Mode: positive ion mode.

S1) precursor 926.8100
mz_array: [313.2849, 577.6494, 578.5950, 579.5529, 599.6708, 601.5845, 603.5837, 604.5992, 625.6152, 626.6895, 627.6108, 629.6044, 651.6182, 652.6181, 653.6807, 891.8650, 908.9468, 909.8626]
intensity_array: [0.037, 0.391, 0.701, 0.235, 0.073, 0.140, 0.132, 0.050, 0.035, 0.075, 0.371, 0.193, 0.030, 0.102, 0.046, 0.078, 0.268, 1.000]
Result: The ion is C59H108NO6+. A better scan would help confirm this. Elutes at 1669 s.

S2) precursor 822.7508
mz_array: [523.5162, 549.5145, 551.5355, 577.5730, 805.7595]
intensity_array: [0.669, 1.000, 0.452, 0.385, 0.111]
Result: Best ion formula, uncertain: C51H100NO6+. Elutes at 1671 s.

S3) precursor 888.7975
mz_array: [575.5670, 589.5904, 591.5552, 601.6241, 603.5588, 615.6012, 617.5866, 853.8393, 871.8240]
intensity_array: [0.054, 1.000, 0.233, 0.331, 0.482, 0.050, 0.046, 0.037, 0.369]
label: [null, "C40H77O2+", null, "C42H81O+", "C39H73NO3+•", null, "C41H77O3+", null, null]
Result: Best ion formula, uncertain: C56H106NO6+. Estimated probability 0.74. Elutes at 1677 s.

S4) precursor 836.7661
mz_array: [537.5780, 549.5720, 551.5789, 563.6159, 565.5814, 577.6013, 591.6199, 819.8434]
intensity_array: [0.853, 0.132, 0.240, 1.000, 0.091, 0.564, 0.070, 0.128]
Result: The ion is C52H102NO6+. A better scan would help confirm this. Elutes at 1679 s.

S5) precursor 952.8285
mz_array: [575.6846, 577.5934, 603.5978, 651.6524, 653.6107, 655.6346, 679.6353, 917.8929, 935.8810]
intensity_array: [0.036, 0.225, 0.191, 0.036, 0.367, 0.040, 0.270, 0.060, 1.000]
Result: The ion is C61H110NO6+. A better scan would help confirm this. Elutes at 1681 s.

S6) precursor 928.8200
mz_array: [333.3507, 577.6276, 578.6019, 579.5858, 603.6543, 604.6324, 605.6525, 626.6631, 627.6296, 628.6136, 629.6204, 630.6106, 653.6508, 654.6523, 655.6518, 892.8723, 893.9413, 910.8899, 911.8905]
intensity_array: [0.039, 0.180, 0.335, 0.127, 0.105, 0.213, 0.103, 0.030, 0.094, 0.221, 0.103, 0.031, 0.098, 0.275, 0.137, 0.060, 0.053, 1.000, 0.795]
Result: The ion is C59H108NO6+. The selected precursor is its M+2 isotope peak. Elutes at 1681 s.

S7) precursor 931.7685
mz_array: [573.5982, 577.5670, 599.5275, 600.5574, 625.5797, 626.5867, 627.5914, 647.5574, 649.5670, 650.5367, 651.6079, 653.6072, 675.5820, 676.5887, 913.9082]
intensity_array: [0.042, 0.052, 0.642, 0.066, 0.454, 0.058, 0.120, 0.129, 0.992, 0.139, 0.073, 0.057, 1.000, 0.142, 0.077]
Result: The ion is C59H104NaO6+. A better scan would help confirm this. Elutes at 1683 s.

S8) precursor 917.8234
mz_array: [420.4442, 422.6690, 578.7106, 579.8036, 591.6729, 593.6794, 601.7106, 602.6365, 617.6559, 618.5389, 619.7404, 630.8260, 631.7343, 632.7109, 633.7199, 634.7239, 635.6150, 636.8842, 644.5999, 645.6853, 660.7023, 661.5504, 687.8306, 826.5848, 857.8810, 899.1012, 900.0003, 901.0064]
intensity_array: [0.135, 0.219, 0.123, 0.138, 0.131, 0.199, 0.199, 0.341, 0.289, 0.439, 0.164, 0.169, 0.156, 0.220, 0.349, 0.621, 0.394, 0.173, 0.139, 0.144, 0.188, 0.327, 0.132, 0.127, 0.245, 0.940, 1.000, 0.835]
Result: Best ion formula, uncertain: C57H109N2O6+. Another ion of the same compound would help confirm this. Elutes at 1691 s.

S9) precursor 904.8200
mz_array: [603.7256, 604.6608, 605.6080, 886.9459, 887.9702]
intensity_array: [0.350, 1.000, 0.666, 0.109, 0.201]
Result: Best ion formula, uncertain: C57H108NO6+. The selected precursor is its M+2 isotope peak. Elutes at 1691 s.

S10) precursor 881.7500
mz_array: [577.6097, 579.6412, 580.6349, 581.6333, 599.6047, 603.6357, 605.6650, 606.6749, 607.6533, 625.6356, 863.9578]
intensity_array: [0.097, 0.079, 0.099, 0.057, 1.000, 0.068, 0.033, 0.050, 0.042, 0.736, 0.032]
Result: The ion is C55H102NaO6+. A better scan would help confirm this. Elutes at 1691 s.

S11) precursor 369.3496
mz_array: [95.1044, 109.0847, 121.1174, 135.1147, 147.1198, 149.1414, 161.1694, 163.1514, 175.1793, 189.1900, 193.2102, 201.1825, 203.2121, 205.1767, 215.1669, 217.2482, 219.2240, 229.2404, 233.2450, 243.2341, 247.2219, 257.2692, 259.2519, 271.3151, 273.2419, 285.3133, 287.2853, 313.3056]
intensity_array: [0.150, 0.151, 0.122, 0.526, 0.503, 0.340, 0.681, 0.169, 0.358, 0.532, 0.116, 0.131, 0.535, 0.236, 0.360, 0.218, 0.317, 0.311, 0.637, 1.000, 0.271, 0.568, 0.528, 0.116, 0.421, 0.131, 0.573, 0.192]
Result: Best ion formula, uncertain: C27H45+. A better scan would help confirm this. Some main peaks are unassigned, so the spectrum may be mixed. Elutes at 1695 s.

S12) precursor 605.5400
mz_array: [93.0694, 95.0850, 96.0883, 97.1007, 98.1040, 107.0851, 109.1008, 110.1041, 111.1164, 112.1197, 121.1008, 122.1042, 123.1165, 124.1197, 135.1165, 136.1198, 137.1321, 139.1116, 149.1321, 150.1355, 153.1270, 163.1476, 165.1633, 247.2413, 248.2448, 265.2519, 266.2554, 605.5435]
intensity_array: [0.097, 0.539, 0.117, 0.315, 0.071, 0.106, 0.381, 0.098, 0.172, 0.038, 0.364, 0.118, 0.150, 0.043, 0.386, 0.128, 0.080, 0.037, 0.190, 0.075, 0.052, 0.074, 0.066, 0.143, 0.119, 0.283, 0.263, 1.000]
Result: By mass alone: 165.1633 C12H21+, 163.1476 C12H19+, 153.1270 C10H17O+, 149.1321 C11H17+, 139.1116 C9H15O+, 137.1321 C10H17+, 135.1165 C10H15+, 123.1165 C9H15+, 121.1008 C9H13+, 111.1164 C8H15+, 109.1008 C8H13+, 107.0851 C8H11+, 97.1007 C7H13+, 95.0850 C7H11+, 93.0694 C7H9+. Elutes at 1695 s.

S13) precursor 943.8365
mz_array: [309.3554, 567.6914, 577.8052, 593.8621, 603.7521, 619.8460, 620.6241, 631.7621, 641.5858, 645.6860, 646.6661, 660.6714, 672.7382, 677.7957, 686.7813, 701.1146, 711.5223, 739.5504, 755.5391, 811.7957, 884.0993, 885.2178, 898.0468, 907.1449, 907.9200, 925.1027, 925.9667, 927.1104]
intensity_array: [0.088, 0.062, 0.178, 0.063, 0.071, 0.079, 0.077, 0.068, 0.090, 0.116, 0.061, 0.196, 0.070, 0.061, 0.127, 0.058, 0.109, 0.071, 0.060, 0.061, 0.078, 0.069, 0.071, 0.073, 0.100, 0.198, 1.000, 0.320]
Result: Best ion formula, uncertain: C59H111N2O6+. Another ion of the same compound would help confirm this. Elutes at 1696 s.

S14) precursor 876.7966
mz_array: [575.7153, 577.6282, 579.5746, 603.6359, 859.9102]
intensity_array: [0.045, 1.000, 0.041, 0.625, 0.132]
label: [null, "C40H81O+", null, null, null]
Result: Best ion formula, uncertain: C55H106NO6+. Elutes at 1697 s.

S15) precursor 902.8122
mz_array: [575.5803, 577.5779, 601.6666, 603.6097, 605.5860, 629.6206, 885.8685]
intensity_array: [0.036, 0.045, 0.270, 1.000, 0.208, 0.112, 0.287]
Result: Best ion formula, uncertain: C57H108NO6+. A better scan would help confirm this. Elutes at 1697 s.

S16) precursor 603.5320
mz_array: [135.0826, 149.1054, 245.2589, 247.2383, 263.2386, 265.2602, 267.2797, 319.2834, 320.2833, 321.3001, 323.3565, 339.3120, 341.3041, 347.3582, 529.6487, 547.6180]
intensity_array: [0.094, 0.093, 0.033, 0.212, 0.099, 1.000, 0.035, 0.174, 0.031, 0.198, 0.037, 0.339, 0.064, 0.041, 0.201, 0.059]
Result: Best ion formula, uncertain: C39H71O4+. Elutes at 1700 s.

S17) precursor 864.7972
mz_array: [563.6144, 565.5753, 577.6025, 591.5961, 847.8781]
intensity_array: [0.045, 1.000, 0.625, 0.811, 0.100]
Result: The ion is C54H106NO6+. A better scan would help confirm this. Elutes at 1703 s.

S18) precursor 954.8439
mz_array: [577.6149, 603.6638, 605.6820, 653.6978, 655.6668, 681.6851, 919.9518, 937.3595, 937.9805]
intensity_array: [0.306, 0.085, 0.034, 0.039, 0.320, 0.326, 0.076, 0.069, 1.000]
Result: Best ion formula, uncertain: C61H112NO6+. Some main peaks are unassigned, so the spectrum may be mixed. Elutes at 1705 s.

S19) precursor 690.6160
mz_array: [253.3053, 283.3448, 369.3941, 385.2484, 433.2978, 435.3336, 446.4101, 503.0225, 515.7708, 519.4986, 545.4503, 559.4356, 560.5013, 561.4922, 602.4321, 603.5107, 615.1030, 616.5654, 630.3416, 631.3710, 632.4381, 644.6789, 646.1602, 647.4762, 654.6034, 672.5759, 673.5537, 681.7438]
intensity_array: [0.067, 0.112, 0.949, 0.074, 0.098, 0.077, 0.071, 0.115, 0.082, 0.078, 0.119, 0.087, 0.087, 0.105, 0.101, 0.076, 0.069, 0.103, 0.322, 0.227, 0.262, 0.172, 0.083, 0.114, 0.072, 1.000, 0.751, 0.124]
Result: Best ion formula, uncertain: C47H80NO2+. A better scan would help confirm this. Elutes at 1706 s.

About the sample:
Source: Homo sapiens
Acquired on: LTQ Velos ETD
Study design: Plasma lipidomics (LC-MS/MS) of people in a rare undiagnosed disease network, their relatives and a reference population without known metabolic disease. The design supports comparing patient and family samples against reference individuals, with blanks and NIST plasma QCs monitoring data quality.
Sample: method: LC-MS/MS lipidomics positive mode; material: blood plasma; clinical group: reference population, no known metabolic disease
Project: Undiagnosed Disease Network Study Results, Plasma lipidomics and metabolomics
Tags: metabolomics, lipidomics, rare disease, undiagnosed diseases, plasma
